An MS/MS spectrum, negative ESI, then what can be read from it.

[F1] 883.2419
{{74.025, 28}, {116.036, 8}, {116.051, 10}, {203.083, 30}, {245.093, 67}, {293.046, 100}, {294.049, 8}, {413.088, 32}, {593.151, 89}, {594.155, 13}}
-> Fragments with one fitting formula: 116.051 C8H6N-, 116.036 C4H6NO3-, 74.025 C2H4NO2-. Possible markers: 74.025 (glycinate). Formula: undetermined. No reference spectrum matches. Energy setting: 27.5.

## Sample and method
Source given for the study: Amorpha fruticosa
MS platform: Q Exactive
Study: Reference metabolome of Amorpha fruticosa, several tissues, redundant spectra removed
